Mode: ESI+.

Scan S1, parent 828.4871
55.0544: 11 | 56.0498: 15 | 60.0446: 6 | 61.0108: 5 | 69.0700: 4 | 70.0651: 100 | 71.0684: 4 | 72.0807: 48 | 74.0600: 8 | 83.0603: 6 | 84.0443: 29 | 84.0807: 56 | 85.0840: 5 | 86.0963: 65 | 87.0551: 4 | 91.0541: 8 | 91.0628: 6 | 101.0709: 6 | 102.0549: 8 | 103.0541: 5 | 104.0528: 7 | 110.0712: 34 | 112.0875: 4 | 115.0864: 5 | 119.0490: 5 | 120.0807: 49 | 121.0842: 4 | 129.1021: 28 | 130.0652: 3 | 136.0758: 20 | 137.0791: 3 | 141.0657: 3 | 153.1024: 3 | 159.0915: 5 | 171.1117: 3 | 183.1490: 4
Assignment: By mass alone: 110.0712 C5H8N3+, 103.0541 C8H7+, 102.0549 C4H8NO2+, 101.0709 C4H9N2O+, 91.0541 C7H7+, 86.0963 C5H12N+, 84.0807 C5H10N+, 84.0443 C4H6NO+, 83.0603 C4H7N2+, 74.0600 C3H8NO+, 72.0807 C4H10N+, 70.0651 C4H8N+, 60.0446 C2H6NO+, 56.0498 C3H6N+, 55.0544 C4H7+. Often a marker: 110.0712 (histidine immonium), 86.0963 (leucine or isoleucine immonium), 84.0807 (lysine or pipecolate immonium); isomers are possible. tR 5.3 min.

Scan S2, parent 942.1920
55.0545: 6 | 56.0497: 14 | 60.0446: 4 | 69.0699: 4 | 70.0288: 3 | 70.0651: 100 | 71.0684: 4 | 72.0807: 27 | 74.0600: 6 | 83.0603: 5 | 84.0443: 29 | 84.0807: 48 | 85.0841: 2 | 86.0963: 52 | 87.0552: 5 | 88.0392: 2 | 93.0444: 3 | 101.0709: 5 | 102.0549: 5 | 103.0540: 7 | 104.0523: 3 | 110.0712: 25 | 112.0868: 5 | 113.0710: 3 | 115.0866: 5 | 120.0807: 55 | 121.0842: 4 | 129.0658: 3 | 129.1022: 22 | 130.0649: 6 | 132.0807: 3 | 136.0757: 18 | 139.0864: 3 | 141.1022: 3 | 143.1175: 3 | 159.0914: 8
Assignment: By mass alone: 159.0914 C10H11N2+, 130.0649 C9H8N+, 115.0866 C5H11N2O+, 112.0868 C5H10N3+, 110.0712 C5H8N3+, 103.0540 C8H7+, 102.0549 C4H8NO2+, 86.0963 C5H12N+, 84.0807 C5H10N+, 84.0443 C4H6NO+, 83.0603 C4H7N2+, 74.0600 C3H8NO+, 72.0807 C4H10N+, 70.0651 C4H8N+, 56.0497 C3H6N+, 55.0545 C4H7+. Often a marker: 110.0712 (histidine immonium), 86.0963 (leucine or isoleucine immonium), 84.0807 (lysine or pipecolate immonium); isomers are possible. tR 5.3 min.

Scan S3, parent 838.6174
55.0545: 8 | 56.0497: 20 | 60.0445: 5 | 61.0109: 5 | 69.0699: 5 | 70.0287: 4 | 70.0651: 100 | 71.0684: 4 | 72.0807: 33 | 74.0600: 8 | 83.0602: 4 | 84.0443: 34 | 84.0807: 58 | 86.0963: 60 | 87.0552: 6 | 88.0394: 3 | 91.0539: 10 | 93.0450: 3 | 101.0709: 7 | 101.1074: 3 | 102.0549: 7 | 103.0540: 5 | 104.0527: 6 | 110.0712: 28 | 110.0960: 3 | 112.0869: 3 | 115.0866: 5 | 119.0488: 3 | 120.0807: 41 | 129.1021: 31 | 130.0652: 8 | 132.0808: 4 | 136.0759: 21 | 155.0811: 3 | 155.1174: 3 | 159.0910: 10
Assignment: By mass alone: 159.0910 C10H11N2+, 130.0652 C9H8N+, 115.0866 C5H11N2O+, 110.0712 C5H8N3+, 103.0540 C8H7+, 102.0549 C4H8NO2+, 101.0709 C4H9N2O+, 91.0539 C7H7+, 87.0552 C3H7N2O+, 86.0963 C5H12N+, 84.0807 C5H10N+, 84.0443 C4H6NO+, 74.0600 C3H8NO+, 72.0807 C4H10N+, 70.0651 C4H8N+, 69.0699 C5H9+, 56.0497 C3H6N+, 55.0545 C4H7+. Often a marker: 110.0712 (histidine immonium), 86.0963 (leucine or isoleucine immonium), 84.0807 (lysine or pipecolate immonium); isomers are possible. tR 5.3 min.

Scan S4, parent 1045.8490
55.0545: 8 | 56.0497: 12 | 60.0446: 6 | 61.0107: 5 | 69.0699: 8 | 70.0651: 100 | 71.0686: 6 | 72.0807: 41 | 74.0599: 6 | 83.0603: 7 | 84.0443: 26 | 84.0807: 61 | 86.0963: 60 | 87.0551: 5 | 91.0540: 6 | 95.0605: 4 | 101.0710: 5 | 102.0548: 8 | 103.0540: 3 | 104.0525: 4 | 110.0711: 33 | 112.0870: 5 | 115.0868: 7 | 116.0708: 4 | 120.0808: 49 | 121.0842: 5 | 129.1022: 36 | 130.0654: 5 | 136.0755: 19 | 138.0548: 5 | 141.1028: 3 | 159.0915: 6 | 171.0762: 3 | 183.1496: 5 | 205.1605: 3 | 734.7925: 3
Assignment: By mass alone: 159.0915 C10H11N2+, 138.0548 C7H8NO2+, 130.0654 C9H8N+, 115.0868 C5H11N2O+, 110.0711 C5H8N3+, 102.0548 C4H8NO2+, 91.0540 C7H7+, 86.0963 C5H12N+, 84.0807 C5H10N+, 84.0443 C4H6NO+, 83.0603 C4H7N2+, 74.0599 C3H8NO+, 72.0807 C4H10N+, 70.0651 C4H8N+, 69.0699 C5H9+, 60.0446 C2H6NO+, 56.0497 C3H6N+, 55.0545 C4H7+. Often a marker: 110.0711 (histidine immonium), 86.0963 (leucine or isoleucine immonium), 84.0807 (lysine or pipecolate immonium); isomers are possible. tR 5.3 min.

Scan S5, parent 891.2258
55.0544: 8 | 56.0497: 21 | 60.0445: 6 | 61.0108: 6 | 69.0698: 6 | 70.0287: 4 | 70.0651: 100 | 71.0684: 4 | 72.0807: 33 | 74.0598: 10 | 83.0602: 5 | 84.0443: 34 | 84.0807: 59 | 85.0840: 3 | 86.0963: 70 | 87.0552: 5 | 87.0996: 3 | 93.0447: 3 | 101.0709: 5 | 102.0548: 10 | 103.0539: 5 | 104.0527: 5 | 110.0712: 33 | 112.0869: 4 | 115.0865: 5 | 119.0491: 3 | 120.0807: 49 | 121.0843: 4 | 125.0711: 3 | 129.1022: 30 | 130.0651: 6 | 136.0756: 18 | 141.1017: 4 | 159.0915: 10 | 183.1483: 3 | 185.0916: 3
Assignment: By mass alone: 159.0915 C10H11N2+, 130.0651 C9H8N+, 110.0712 C5H8N3+, 102.0548 C4H8NO2+, 101.0709 C4H9N2O+, 87.0552 C3H7N2O+, 86.0963 C5H12N+, 84.0807 C5H10N+, 84.0443 C4H6NO+, 83.0602 C4H7N2+, 74.0598 C3H8NO+, 72.0807 C4H10N+, 70.0651 C4H8N+, 69.0698 C5H9+, 60.0445 C2H6NO+, 56.0497 C3H6N+, 55.0544 C4H7+. Often a marker: 110.0712 (histidine immonium), 86.0963 (leucine or isoleucine immonium), 84.0807 (lysine or pipecolate immonium); isomers are possible. tR 5.3 min.

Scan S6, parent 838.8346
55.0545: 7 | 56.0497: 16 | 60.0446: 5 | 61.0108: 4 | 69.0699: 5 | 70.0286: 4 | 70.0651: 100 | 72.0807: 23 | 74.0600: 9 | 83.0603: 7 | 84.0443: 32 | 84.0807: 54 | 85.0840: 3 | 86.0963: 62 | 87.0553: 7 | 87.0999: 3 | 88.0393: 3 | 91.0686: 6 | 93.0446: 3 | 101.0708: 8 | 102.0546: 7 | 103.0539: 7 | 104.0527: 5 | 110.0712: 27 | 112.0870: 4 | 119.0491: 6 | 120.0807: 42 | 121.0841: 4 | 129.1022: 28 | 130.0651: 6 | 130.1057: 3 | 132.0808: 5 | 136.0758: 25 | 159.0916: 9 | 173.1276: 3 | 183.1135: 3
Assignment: By mass alone: 159.0916 C10H11N2+, 130.0651 C9H8N+, 110.0712 C5H8N3+, 103.0539 C8H7+, 102.0546 C4H8NO2+, 101.0708 C4H9N2O+, 87.0553 C3H7N2O+, 86.0963 C5H12N+, 84.0807 C5H10N+, 84.0443 C4H6NO+, 83.0603 C4H7N2+, 74.0600 C3H8NO+, 72.0807 C4H10N+, 70.0651 C4H8N+, 56.0497 C3H6N+, 55.0545 C4H7+. Often a marker: 110.0712 (histidine immonium), 86.0963 (leucine or isoleucine immonium), 84.0807 (lysine or pipecolate immonium); isomers are possible. tR 5.3 min.

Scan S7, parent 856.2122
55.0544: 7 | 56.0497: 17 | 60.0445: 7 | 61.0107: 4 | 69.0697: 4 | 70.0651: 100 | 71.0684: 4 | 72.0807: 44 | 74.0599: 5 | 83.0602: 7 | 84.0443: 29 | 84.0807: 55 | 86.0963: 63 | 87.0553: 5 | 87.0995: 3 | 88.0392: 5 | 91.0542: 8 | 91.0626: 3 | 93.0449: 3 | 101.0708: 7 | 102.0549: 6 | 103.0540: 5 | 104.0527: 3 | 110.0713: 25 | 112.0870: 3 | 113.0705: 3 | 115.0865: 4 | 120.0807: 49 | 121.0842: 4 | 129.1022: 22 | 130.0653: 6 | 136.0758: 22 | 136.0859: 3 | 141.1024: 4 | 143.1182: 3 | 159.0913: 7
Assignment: By mass alone: 159.0913 C10H11N2+, 130.0653 C9H8N+, 110.0713 C5H8N3+, 103.0540 C8H7+, 102.0549 C4H8NO2+, 101.0708 C4H9N2O+, 91.0542 C7H7+, 86.0963 C5H12N+, 84.0807 C5H10N+, 84.0443 C4H6NO+, 83.0602 C4H7N2+, 74.0599 C3H8NO+, 72.0807 C4H10N+, 70.0651 C4H8N+, 60.0445 C2H6NO+, 56.0497 C3H6N+, 55.0544 C4H7+. Often a marker: 110.0713 (histidine immonium), 86.0963 (leucine or isoleucine immonium), 84.0807 (lysine or pipecolate immonium); isomers are possible. tR 5.3 min.

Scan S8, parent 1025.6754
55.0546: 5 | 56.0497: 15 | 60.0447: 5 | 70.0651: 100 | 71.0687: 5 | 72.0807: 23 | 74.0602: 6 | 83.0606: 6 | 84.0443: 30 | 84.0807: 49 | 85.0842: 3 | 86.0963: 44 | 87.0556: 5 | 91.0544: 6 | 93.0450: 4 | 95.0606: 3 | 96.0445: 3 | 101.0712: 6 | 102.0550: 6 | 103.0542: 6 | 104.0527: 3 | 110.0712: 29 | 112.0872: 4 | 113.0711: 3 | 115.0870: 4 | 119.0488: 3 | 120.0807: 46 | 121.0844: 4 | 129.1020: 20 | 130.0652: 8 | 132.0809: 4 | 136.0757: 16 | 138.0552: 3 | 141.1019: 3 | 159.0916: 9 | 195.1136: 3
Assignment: By mass alone: 159.0916 C10H11N2+, 130.0652 C9H8N+, 110.0712 C5H8N3+, 103.0542 C8H7+, 102.0550 C4H8NO2+, 101.0712 C4H9N2O+, 91.0544 C7H7+, 86.0963 C5H12N+, 84.0807 C5H10N+, 84.0443 C4H6NO+, 83.0606 C4H7N2+, 74.0602 C3H8NO+, 72.0807 C4H10N+, 70.0651 C4H8N+, 56.0497 C3H6N+. Often a marker: 110.0712 (histidine immonium), 86.0963 (leucine or isoleucine immonium), 84.0807 (lysine or pipecolate immonium); isomers are possible. tR 5.3 min.

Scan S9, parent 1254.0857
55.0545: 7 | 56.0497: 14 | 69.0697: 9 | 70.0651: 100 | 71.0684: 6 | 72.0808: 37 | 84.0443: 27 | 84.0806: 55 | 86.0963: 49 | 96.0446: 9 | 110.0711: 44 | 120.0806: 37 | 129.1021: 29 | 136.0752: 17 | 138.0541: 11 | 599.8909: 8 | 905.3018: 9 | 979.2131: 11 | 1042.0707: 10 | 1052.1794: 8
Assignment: By mass alone: 110.0711 C5H8N3+, 96.0446 C5H6NO+, 86.0963 C5H12N+, 84.0806 C5H10N+, 84.0443 C4H6NO+, 72.0808 C4H10N+, 70.0651 C4H8N+, 69.0697 C5H9+, 56.0497 C3H6N+, 55.0545 C4H7+. Often a marker: 110.0711 (histidine immonium), 86.0963 (leucine or isoleucine immonium), 84.0806 (lysine or pipecolate immonium); isomers are possible. tR 5.3 min.

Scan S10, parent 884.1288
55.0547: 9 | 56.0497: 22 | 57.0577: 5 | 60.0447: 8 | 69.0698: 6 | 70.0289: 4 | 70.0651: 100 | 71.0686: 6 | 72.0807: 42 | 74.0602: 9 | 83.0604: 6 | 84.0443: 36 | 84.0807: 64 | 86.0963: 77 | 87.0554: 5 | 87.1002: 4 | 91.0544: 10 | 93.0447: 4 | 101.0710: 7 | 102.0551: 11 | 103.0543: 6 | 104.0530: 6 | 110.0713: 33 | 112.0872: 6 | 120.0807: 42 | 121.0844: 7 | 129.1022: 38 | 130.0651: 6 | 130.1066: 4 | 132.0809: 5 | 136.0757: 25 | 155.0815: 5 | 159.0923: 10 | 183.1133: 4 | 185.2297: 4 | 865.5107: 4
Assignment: By mass alone: 155.0815 C7H11N2O2+, 132.0809 C9H10N+, 130.0651 C9H8N+, 110.0713 C5H8N3+, 103.0543 C8H7+, 102.0551 C4H8NO2+, 101.0710 C4H9N2O+, 91.0544 C7H7+, 87.0554 C3H7N2O+, 86.0963 C5H12N+, 84.0807 C5H10N+, 84.0443 C4H6NO+, 83.0604 C4H7N2+, 74.0602 C3H8NO+, 72.0807 C4H10N+, 70.0651 C4H8N+, 69.0698 C5H9+, 60.0447 C2H6NO+, 56.0497 C3H6N+, 55.0547 C4H7+. Often a marker: 110.0713 (histidine immonium), 86.0963 (leucine or isoleucine immonium), 84.0807 (lysine or pipecolate immonium); isomers are possible. tR 5.3 min.

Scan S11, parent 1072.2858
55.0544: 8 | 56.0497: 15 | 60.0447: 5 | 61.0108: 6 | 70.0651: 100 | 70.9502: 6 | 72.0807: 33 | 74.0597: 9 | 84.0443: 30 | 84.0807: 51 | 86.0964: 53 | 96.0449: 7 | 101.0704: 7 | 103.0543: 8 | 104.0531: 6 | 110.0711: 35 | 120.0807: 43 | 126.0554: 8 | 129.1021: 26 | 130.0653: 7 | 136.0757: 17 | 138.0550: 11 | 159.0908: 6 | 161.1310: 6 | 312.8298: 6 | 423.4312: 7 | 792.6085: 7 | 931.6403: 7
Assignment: By mass alone: 138.0550 C7H8NO2+, 130.0653 C9H8N+, 126.0554 C6H8NO2+, 110.0711 C5H8N3+, 103.0543 C8H7+, 101.0704 C4H9N2O+, 96.0449 C5H6NO+, 86.0964 C5H12N+, 84.0807 C5H10N+, 84.0443 C4H6NO+, 74.0597 C3H8NO+, 72.0807 C4H10N+, 70.0651 C4H8N+, 60.0447 C2H6NO+, 56.0497 C3H6N+, 55.0544 C4H7+. Often a marker: 110.0711 (histidine immonium), 86.0964 (leucine or isoleucine immonium), 84.0807 (lysine or pipecolate immonium); isomers are possible. tR 5.3 min.

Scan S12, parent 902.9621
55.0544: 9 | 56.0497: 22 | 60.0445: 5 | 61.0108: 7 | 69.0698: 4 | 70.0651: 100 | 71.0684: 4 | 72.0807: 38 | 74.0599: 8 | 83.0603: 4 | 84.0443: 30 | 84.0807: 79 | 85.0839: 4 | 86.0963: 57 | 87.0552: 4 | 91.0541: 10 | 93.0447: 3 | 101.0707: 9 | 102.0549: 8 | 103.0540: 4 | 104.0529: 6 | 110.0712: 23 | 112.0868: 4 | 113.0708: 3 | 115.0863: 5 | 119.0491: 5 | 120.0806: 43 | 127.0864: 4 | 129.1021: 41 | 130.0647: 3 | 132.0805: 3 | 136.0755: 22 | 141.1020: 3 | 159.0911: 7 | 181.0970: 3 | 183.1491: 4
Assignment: By mass alone: 159.0911 C10H11N2+, 110.0712 C5H8N3+, 102.0549 C4H8NO2+, 101.0707 C4H9N2O+, 91.0541 C7H7+, 86.0963 C5H12N+, 84.0807 C5H10N+, 84.0443 C4H6NO+, 74.0599 C3H8NO+, 72.0807 C4H10N+, 70.0651 C4H8N+, 60.0445 C2H6NO+, 56.0497 C3H6N+, 55.0544 C4H7+. Often a marker: 110.0712 (histidine immonium), 86.0963 (leucine or isoleucine immonium), 84.0807 (lysine or pipecolate immonium); isomers are possible. tR 5.4 min.

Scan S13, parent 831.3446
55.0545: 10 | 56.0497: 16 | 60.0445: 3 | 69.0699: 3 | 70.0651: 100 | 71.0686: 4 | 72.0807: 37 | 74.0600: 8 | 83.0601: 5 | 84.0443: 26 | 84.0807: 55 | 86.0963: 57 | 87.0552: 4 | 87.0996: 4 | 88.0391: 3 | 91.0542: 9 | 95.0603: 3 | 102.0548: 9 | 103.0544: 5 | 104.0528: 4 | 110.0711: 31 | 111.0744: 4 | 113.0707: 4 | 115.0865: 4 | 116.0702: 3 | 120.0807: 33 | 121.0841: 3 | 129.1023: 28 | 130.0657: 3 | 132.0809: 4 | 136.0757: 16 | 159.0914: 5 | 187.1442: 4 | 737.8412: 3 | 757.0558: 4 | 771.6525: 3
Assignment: By mass alone: 110.0711 C5H8N3+, 103.0544 C8H7+, 102.0548 C4H8NO2+, 91.0542 C7H7+, 86.0963 C5H12N+, 84.0807 C5H10N+, 84.0443 C4H6NO+, 74.0600 C3H8NO+, 72.0807 C4H10N+, 70.0651 C4H8N+, 56.0497 C3H6N+, 55.0545 C4H7+. Often a marker: 110.0711 (histidine immonium), 86.0963 (leucine or isoleucine immonium), 84.0807 (lysine or pipecolate immonium); isomers are possible. tR 5.4 min.

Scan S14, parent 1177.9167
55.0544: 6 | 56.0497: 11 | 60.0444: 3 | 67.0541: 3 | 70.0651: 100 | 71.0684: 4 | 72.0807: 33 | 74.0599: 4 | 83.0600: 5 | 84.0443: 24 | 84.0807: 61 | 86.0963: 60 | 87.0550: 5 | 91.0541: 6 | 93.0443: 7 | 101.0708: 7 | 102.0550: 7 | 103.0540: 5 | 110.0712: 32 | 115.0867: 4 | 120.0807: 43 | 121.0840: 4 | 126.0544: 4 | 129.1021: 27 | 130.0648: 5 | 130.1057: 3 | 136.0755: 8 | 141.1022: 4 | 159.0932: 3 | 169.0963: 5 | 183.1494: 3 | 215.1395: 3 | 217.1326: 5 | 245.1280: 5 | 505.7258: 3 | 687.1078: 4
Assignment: By mass alone: 130.0648 C9H8N+, 110.0712 C5H8N3+, 103.0540 C8H7+, 102.0550 C4H8NO2+, 101.0708 C4H9N2O+, 93.0443 C5H5N2+, 91.0541 C7H7+, 86.0963 C5H12N+, 84.0807 C5H10N+, 84.0443 C4H6NO+, 83.0600 C4H7N2+, 72.0807 C4H10N+, 70.0651 C4H8N+, 56.0497 C3H6N+, 55.0544 C4H7+. Often a marker: 110.0712 (histidine immonium), 86.0963 (leucine or isoleucine immonium), 84.0807 (lysine or pipecolate immonium); isomers are possible. tR 5.4 min.

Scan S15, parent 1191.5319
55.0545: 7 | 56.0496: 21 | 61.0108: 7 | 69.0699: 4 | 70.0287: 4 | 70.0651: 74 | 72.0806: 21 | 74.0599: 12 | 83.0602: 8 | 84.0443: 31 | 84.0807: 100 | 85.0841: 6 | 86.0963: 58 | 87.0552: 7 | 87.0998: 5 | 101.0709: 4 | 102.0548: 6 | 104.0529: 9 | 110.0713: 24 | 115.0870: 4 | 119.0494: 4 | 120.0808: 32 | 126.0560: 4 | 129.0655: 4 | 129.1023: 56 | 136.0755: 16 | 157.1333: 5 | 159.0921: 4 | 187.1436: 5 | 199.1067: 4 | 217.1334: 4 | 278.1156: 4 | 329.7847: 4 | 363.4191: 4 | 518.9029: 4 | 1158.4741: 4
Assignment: By mass alone: 110.0713 C5H8N3+, 102.0548 C4H8NO2+, 87.0552 C3H7N2O+, 86.0963 C5H12N+, 84.0807 C5H10N+, 84.0443 C4H6NO+, 83.0602 C4H7N2+, 74.0599 C3H8NO+, 72.0806 C4H10N+, 70.0651 C4H8N+, 56.0496 C3H6N+, 55.0545 C4H7+. Often a marker: 110.0713 (histidine immonium), 86.0963 (leucine or isoleucine immonium), 84.0807 (lysine or pipecolate immonium); isomers are possible. tR 5.4 min.

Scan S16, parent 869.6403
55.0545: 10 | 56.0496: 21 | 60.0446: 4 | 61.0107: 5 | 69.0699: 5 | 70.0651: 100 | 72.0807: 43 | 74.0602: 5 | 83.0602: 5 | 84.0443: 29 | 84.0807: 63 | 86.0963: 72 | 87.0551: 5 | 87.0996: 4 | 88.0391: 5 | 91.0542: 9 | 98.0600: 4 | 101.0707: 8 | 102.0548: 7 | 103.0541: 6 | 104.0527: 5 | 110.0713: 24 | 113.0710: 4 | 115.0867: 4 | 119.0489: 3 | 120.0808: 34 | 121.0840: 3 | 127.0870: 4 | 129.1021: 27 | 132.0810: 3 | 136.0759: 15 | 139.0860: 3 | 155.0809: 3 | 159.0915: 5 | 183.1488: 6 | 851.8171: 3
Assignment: By mass alone: 159.0915 C10H11N2+, 110.0713 C5H8N3+, 103.0541 C8H7+, 102.0548 C4H8NO2+, 101.0707 C4H9N2O+, 91.0542 C7H7+, 87.0551 C3H7N2O+, 86.0963 C5H12N+, 84.0807 C5H10N+, 84.0443 C4H6NO+, 83.0602 C4H7N2+, 72.0807 C4H10N+, 70.0651 C4H8N+, 56.0496 C3H6N+, 55.0545 C4H7+. Often a marker: 110.0713 (histidine immonium), 86.0963 (leucine or isoleucine immonium), 84.0807 (lysine or pipecolate immonium); isomers are possible. tR 5.4 min.

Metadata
Organism or sample type: Mus musculus
Acquired on: Q Exactive
This injection: extract: 70% methanol; material: liver
Project: BAAT knockout mouse metabolome
